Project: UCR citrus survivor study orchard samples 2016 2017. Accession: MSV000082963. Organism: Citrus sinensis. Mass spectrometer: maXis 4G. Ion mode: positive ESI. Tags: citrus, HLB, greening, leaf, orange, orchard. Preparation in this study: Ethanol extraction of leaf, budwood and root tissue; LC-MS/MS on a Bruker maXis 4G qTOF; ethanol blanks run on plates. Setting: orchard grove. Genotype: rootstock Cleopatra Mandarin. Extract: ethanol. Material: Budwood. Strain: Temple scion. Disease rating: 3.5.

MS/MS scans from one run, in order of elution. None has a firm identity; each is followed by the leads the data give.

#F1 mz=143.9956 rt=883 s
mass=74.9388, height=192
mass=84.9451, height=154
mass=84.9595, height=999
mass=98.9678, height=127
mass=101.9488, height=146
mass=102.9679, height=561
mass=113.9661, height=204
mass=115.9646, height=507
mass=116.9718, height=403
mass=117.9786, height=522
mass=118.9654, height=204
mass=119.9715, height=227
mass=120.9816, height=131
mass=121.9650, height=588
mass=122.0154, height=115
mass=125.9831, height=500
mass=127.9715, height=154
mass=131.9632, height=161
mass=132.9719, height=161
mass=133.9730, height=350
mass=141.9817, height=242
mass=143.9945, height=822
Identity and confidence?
Reads as inorganic or metal-containing ion. Confidence 0.80.

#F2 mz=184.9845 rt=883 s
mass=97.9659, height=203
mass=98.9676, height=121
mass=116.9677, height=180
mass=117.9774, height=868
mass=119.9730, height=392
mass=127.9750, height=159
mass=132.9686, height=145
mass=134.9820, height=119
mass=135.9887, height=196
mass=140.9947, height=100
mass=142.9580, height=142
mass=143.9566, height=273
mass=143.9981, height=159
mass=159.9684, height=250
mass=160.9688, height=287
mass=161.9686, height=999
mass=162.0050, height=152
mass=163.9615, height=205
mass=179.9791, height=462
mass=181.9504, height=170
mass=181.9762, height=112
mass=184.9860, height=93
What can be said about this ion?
Reads as inorganic or metal-containing ion. Confidence 0.80.

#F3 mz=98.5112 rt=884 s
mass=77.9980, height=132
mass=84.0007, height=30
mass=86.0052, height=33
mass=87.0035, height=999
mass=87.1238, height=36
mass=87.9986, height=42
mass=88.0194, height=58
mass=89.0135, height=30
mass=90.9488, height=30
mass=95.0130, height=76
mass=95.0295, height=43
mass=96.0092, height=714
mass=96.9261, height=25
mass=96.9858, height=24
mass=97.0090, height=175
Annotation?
No confident match or formula.

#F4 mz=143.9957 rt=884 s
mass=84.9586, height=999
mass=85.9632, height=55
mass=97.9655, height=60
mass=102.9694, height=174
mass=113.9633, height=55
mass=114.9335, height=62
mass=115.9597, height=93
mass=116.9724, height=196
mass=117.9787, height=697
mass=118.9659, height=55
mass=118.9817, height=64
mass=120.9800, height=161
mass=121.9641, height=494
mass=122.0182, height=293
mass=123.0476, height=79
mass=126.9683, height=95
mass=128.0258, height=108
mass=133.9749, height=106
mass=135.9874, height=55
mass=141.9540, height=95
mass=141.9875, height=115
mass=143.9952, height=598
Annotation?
Reads as inorganic or metal-containing ion. Confidence 0.80.

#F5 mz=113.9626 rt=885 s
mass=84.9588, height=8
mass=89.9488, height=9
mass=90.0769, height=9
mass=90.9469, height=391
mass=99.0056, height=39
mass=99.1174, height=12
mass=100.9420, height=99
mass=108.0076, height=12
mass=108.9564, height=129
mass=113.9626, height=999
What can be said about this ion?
Reads as inorganic or metal-containing ion. A better scan would help confirm this. Confidence 0.76.

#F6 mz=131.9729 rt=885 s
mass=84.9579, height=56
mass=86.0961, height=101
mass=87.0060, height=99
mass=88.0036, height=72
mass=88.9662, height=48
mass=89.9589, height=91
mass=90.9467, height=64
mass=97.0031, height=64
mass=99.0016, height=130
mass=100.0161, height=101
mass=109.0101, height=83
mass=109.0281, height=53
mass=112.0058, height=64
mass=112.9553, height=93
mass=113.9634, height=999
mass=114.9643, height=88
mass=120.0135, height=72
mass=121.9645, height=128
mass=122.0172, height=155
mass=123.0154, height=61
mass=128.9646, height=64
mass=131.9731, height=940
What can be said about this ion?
Probably not a sample metabolite as such: iron adduct ion, FeC2H6NO2+. A better scan would help confirm this. Confidence 0.94.

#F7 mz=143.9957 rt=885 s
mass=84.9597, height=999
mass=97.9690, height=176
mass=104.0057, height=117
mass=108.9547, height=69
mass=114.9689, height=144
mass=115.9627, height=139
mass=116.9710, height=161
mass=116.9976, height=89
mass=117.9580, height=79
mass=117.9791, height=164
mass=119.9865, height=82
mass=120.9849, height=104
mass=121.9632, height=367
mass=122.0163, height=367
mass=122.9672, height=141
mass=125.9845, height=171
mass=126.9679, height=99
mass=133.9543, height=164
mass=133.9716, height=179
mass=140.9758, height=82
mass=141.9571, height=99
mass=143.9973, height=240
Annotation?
Reads as inorganic or metal-containing ion. A better scan would help confirm this. Confidence 0.78.

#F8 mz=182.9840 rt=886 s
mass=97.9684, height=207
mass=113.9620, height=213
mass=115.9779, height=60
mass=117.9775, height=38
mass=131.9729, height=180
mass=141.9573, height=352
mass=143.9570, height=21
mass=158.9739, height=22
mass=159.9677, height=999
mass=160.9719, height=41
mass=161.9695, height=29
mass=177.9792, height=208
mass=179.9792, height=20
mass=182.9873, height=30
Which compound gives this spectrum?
Reads as inorganic or metal-containing ion. Confidence 0.80.

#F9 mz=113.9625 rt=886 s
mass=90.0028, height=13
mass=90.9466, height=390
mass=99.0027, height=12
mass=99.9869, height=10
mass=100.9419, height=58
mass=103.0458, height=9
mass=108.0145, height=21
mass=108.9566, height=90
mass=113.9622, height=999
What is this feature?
Reads as inorganic or metal-containing ion. A better scan would help confirm this. Confidence 0.75.

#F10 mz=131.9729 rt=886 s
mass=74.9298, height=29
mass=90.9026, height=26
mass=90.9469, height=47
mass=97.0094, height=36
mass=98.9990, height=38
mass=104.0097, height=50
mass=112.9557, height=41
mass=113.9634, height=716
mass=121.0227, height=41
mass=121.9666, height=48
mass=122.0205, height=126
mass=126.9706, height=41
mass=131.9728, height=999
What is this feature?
Reads as inorganic or metal-containing ion. Confidence 0.80.

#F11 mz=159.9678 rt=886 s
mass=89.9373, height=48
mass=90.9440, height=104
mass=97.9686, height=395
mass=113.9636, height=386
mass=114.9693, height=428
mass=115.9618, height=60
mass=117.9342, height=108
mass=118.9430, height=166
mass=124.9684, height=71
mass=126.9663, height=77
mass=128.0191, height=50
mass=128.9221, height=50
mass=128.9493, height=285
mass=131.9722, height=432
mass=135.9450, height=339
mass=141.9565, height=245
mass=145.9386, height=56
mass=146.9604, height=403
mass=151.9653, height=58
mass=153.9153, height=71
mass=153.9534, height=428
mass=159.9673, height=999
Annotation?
Reads as inorganic or metal-containing ion. Confidence 0.80.

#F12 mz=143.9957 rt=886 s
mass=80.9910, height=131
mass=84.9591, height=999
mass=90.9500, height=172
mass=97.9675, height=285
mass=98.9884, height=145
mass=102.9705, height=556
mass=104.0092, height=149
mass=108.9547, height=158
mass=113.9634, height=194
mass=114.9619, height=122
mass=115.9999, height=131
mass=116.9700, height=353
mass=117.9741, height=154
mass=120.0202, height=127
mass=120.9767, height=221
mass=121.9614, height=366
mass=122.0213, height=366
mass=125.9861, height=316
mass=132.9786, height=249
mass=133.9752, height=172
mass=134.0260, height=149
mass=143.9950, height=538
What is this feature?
Reads as inorganic or metal-containing ion. A better scan would help confirm this. Confidence 0.78.

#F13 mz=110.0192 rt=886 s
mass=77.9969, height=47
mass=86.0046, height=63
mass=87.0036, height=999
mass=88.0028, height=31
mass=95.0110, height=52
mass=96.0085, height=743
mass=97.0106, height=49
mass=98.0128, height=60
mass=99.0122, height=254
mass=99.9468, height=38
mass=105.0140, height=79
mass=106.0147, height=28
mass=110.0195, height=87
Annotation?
Probably not a sample metabolite as such: magnesium adduct ion, MgC2H7O2Na+. Confidence 0.81.

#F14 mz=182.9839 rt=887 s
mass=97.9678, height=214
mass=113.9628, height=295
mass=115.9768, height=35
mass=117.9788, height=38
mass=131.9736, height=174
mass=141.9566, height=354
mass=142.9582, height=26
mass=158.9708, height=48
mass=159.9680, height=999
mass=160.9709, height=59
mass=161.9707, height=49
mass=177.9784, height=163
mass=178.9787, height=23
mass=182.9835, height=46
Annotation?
Reads as inorganic or metal-containing ion. Confidence 0.80.

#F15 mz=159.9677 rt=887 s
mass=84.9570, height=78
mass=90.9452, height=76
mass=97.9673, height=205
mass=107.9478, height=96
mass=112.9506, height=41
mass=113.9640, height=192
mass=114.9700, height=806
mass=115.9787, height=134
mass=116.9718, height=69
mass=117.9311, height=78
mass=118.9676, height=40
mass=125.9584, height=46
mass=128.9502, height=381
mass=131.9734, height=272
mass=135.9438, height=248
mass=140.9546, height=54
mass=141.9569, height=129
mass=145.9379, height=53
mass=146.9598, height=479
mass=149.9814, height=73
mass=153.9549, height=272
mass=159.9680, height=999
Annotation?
Reads as inorganic or metal-containing ion. Confidence 0.80.

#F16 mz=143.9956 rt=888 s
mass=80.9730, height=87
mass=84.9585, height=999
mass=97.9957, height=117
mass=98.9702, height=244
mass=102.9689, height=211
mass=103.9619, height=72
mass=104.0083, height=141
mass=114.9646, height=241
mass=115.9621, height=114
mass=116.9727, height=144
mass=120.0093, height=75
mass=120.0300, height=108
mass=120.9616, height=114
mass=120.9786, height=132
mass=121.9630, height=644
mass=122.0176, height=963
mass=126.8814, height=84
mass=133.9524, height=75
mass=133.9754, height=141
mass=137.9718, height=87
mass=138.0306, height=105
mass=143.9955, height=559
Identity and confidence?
Reads as inorganic or metal-containing ion. A better scan would help confirm this. Confidence 0.72.

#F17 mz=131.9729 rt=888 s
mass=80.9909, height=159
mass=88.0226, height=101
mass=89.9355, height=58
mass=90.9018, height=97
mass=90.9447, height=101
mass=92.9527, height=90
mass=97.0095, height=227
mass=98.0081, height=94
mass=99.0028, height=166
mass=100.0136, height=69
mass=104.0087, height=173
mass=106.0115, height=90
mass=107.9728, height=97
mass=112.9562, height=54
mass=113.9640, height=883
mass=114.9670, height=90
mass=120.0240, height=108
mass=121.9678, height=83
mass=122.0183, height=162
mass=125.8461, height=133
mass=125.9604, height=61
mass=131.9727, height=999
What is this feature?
Probably not a sample metabolite as such: iron adduct ion, FeC2H6NO2+. A better scan would help confirm this. Confidence 0.93.

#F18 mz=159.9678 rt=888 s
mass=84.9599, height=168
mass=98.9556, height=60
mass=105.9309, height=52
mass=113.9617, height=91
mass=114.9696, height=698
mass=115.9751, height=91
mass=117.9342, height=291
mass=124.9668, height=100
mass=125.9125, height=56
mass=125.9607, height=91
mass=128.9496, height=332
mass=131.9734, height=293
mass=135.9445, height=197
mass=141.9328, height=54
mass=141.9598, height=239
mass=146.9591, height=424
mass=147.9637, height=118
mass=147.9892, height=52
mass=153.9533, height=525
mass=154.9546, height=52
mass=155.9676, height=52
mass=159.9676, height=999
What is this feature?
Reads as inorganic or metal-containing ion. Confidence 0.80.

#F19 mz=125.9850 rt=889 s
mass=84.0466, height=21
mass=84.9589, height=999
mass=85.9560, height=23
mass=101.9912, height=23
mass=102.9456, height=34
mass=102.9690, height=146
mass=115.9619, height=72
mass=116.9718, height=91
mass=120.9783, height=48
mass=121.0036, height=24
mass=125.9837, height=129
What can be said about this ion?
Probably not a sample metabolite as such: calcium adduct ion, CaC3H4NO2+. Confidence 0.89.

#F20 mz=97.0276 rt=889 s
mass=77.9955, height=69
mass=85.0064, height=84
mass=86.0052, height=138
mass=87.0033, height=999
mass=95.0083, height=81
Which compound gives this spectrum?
Tentative composition C5H5O2+. A better scan would help confirm this.

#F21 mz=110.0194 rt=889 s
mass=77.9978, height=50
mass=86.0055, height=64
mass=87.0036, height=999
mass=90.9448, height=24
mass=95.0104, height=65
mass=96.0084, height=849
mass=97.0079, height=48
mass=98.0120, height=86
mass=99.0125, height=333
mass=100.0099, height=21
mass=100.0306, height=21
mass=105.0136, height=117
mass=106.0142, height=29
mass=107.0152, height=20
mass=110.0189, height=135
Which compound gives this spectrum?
Probably not a sample metabolite as such: magnesium adduct ion, MgC2H7O2Na+. Confidence 0.81.

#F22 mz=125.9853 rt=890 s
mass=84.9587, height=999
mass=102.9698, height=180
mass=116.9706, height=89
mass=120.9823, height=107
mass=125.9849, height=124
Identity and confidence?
Probably not a sample metabolite as such: calcium adduct ion, CaC3H4NO2+. Confidence 0.89.
